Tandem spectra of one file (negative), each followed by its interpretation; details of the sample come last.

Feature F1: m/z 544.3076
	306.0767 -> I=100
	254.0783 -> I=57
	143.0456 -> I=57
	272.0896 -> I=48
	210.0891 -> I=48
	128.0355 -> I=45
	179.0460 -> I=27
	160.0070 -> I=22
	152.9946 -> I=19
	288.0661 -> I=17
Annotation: Ion C26H46N3O7S-, likely [M-H]- of C26H47N3O7S; structure open. (p = 0.85). tR 6.3 min.

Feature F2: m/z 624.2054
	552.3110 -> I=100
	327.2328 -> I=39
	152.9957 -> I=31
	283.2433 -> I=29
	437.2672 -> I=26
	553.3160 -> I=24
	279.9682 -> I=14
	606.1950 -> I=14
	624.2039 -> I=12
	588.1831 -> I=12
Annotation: Precursor loses H2O to 606.1950, 2 H2O to 588.1831. tR 6.3 min.

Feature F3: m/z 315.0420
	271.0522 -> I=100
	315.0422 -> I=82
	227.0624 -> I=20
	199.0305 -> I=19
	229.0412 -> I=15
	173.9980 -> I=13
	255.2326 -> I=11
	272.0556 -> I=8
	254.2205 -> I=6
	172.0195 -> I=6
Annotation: Precursor loses CO2 to 271.0522, C3H2O3 to 229.0412. Formula candidates: C10H11N4O6S-, score 0.59. If right, neutral C10H12N4O6S, [M-H]-. tR 6.3 min.

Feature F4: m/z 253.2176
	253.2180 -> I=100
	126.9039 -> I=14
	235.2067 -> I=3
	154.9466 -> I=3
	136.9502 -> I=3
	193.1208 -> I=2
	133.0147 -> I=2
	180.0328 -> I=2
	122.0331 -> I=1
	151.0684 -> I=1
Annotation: Precursor loses H2O to 235.2067. tR 6.3 min.

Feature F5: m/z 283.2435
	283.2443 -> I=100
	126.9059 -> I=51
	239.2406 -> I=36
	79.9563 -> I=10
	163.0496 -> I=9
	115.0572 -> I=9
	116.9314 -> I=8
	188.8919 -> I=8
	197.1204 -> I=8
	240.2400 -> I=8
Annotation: Composition C21H31-; not identified further. Possibly formed in the source. tR 6.3 min.

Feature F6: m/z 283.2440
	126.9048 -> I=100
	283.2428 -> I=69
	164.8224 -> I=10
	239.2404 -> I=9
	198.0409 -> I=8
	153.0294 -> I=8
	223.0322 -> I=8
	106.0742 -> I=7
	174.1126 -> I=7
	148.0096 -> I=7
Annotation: Composition C21H31-; not identified further. Possibly formed in the source. tR 6.4 min.

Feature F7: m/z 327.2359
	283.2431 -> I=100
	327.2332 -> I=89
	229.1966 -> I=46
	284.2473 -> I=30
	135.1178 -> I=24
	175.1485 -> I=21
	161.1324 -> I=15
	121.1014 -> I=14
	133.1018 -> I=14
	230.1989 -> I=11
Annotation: Precursor loses CO2 to 283.2431. The spectrum may be mixed. tR 6.4 min.

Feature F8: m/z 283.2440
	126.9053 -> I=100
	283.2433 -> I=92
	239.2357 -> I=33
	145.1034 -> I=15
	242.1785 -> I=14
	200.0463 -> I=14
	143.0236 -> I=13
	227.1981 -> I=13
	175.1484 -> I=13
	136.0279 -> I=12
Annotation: Composition C21H31-; not identified further. Possibly formed in the source. tR 6.4 min.

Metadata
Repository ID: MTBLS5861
